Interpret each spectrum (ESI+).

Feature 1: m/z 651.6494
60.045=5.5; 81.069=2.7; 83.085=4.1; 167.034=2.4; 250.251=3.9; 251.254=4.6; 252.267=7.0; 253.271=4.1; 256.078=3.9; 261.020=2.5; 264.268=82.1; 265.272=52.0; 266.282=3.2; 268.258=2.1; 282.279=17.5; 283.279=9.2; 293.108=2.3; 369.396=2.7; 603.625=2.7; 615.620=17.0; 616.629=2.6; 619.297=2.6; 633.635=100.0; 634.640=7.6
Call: Ion formula C42H84NO3+; adduct and structure open. What was isolated is the M+1 isotope of that ion.

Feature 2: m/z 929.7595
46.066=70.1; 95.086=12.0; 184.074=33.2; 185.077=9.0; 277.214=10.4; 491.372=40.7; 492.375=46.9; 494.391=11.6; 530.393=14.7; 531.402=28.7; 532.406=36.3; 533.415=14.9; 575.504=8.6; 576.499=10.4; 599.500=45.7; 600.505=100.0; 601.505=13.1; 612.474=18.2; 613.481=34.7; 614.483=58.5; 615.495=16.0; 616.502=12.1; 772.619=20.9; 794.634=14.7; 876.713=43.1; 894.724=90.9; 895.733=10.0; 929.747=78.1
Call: By mass alone: 95.086 C7H11+.

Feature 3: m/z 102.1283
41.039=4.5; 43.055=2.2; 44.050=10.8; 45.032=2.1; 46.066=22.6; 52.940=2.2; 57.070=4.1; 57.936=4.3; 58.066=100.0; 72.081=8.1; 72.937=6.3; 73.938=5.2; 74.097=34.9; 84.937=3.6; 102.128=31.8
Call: [M+H]+ of C6H15N, probably Triethylamine, CCN(CC)CC. Class: Organonitrogen compounds.
Chance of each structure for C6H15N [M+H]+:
  Triethylamine, CCN(CC)CC, p=0.80
  none of these, p=0.20
Annotated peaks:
  102.128 = C6H16N+ (precursor)
  74.097 = C4H12N+ loss of C2H4
  72.081 = C4H10N+ loss of C2H6
  58.066 = C3H8N+ loss of C3H8
  57.070 = C4H9+ loss of C2H7N
  46.066 = C2H8N+ loss of C4H8
  44.050 = C2H6N+ loss of C4H10
  41.039 = C3H5+ loss of C3H11N

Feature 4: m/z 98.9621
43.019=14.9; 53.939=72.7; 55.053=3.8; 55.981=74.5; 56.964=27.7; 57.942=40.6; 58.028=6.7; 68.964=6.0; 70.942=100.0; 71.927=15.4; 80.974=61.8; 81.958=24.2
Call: Likely inorganic or metal-containing ion.

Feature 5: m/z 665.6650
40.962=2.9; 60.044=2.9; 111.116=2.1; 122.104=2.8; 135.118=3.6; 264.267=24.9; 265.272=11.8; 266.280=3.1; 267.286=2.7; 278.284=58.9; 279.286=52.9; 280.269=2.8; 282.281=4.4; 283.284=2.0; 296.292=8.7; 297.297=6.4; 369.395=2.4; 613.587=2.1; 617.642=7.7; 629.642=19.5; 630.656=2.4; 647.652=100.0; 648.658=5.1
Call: Neutral losses: H2O to 647.652, 2 H2O to 629.642.

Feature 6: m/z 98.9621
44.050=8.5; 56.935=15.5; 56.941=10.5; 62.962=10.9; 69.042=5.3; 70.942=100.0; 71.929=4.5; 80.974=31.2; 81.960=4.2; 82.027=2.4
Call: Likely inorganic or metal-containing ion.

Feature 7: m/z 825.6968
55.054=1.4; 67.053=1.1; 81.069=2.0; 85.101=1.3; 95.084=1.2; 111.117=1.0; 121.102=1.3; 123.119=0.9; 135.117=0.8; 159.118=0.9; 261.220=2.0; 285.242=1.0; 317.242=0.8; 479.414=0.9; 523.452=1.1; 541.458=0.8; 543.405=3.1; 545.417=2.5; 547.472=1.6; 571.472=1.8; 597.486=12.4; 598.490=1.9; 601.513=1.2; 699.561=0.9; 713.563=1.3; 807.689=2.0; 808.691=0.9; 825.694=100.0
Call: By mass alone: 135.117 C10H15+, 111.117 C8H15+, 85.101 C6H13+, 55.054 C4H7+.

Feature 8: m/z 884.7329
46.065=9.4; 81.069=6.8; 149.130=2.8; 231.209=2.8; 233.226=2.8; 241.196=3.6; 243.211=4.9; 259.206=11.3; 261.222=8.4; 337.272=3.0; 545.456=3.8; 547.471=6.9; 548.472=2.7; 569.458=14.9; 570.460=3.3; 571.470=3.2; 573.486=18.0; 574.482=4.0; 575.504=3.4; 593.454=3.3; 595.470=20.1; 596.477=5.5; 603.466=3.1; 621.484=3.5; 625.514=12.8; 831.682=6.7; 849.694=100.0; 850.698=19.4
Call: Best ion formula, uncertain: C55H98NO7+. Class: Glycerolipids.
Annotated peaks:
  849.694 = C55H93O6+ loss of H2O + NH3
  831.682 = C55H91O5+ loss of 2 H2O + NH3
  595.470 = C39H63O4+
  574.482 = C36H64NO4+
  573.486 = C37H65O4+
  569.458 = C37H61O4+
  547.471 = C35H63O4+
  259.206 = C18H27O+
  243.211 = C18H27+
  81.069 = C6H9+

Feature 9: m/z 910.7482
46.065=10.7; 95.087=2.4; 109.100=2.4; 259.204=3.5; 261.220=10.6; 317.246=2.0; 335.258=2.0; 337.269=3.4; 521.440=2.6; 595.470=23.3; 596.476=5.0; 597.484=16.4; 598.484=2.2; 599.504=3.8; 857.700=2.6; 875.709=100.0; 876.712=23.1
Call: Best ion formula, uncertain: C57H100NO7+. Class: Glycerolipids.
Annotated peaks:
  875.709 = C57H95O6+ loss of H2O + NH3
  595.470 = C39H63O4+

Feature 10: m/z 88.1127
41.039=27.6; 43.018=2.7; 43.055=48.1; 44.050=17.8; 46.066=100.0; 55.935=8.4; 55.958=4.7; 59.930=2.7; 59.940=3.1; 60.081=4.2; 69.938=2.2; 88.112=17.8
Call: Likely formula C5H13N ([M+H]+, ion C5H14N+). Class: Organonitrogen compounds.
Chance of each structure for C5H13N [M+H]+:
  N-ethylpropan-1-amine, CCCNCC, p=0.16
  N,N-dimethylpropan-1-amine, CCCN(C)C, p=0.08
  N-ethylpropan-2-amine, CCNC(C)C, p=0.04
  methanidyl-methyl-propan-2-ylazanium, [CH2-][NH+](C)C(C)C, p=0.03
  none of these, p=0.69
Annotated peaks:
  88.112 = C5H14N+ (precursor)
  60.081 = C3H10N+ loss of C2H4
  46.066 = C2H8N+ loss of C3H6
  44.050 = C2H6N+ loss of C3H8
  43.055 = C3H7+ loss of C2H7N
  41.039 = C3H5+ loss of C2H9N

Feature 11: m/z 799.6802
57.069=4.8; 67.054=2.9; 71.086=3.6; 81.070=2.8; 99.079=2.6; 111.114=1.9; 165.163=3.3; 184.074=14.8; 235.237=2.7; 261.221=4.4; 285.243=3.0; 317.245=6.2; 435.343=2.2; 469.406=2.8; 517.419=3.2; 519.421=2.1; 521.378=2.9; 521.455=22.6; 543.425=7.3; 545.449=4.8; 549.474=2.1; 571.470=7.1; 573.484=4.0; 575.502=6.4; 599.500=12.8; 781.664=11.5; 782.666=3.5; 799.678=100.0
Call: By mass alone: 81.070 C6H9+, 71.086 C5H11+, 67.054 C5H7+, 57.069 C4H9+.

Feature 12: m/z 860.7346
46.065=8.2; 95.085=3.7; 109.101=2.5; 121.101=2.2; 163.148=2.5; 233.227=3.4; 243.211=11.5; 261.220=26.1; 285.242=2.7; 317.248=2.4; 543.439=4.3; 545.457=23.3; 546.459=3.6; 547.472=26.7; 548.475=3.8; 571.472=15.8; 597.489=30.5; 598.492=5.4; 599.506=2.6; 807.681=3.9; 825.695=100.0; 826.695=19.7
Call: Best ion formula, uncertain: C53H98NO7+.
Annotated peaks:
  825.695 = C53H93O6+ loss of H2O + NH3
  571.472 = C37H63O4+
  547.472 = C35H63O4+
  545.457 = C35H61O4+
  543.439 = C35H59O4+
  261.220 = C18H29O+
  243.211 = C18H27+

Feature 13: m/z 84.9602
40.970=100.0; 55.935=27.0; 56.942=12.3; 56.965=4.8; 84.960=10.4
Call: Likely inorganic or metal-containing ion.

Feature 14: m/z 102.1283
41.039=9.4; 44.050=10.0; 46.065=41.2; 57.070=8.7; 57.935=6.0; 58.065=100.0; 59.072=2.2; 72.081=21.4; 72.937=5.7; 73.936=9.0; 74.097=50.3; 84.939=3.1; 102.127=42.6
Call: [M+H]+ of C6H15N, probably Triethylamine, CCN(CC)CC. Class: Organonitrogen compounds.
Chance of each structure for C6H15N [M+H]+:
  Triethylamine, CCN(CC)CC, p=0.80
  none of these, p=0.20
Annotated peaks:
  102.127 = C6H16N+ (precursor)
  74.097 = C4H12N+ loss of C2H4
  72.081 = C4H10N+ loss of C2H6
  58.065 = C3H8N+ loss of C3H8
  57.070 = C4H9+ loss of C2H7N
  46.065 = C2H8N+ loss of C4H8
  44.050 = C2H6N+ loss of C4H10
  41.039 = C3H5+ loss of C3H11N

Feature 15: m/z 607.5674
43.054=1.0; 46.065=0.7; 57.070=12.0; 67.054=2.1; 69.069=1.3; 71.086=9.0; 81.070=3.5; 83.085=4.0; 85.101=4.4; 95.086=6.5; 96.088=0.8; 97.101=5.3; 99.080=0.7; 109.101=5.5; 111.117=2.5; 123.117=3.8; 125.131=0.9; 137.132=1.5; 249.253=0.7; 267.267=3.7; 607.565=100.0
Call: Likely formula C39H76O5 ([M+H-H2O]+, ion C39H75O4+). Class: Glycerolipids.
Annotated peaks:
  607.565 = C39H75O4+ (precursor)
  267.267 = C18H35O+
  137.132 = C10H17+
  123.117 = C9H15+
  111.117 = C8H15+
  109.101 = C8H13+
  99.080 = C6H11O+
  97.101 = C7H13+
  95.086 = C7H11+
  85.101 = C6H13+
  83.085 = C6H11+
  81.070 = C6H9+
  71.086 = C5H11+
  69.069 = C5H9+
  67.054 = C5H7+
  57.070 = C4H9+
  43.054 = C3H7+

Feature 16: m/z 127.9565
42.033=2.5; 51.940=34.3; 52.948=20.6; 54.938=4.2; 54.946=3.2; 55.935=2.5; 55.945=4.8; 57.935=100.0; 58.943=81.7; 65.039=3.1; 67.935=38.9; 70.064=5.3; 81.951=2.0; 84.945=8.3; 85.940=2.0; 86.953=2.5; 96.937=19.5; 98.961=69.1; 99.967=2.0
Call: Likely inorganic or metal-containing ion.

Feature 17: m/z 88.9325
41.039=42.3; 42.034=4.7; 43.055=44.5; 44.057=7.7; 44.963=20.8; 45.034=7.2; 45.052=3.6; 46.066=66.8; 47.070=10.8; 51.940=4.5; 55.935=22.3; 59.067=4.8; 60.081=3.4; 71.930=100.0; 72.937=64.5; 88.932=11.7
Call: Likely iron adduct ion: FeHO2+.

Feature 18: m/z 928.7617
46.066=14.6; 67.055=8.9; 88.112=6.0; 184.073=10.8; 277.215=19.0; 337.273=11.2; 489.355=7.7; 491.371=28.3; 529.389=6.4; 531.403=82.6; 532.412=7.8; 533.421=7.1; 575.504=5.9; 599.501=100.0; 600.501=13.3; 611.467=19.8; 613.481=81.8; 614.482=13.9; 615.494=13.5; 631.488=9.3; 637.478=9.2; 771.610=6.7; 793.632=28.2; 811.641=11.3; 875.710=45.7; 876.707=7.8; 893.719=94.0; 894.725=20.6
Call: Best ion formula, uncertain: C57H102NO8+.
Annotated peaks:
  893.719 = C57H97O7+ loss of H2O + NH3
  876.707 = C56H94NO6+ loss of CH8O2
  875.710 = C57H95O6+ loss of 2 H2O + NH3
  811.641 = C51H87O7+
  771.610 = C48H83O7+
  613.481 = C39H65O5+
  611.467 = C39H63O5+
  599.501 = C39H67O4+
  575.504 = C37H67O4+
  533.421 = C33H57O5+
  531.403 = C33H55O5+
  529.389 = C33H53O5+
  491.371 = C30H51O5+
  489.355 = C30H49O5+
  337.273 = C21H37O3+
  184.073 = C9H12O4+•
  67.055 = C5H7+

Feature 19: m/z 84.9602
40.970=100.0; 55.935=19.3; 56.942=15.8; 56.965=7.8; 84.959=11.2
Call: Likely inorganic or metal-containing ion.

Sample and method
Organism or sample type: Homo sapiens
MS platform: 6545 Q-TOF LC/MS
Dose: 30 uL injection
Study: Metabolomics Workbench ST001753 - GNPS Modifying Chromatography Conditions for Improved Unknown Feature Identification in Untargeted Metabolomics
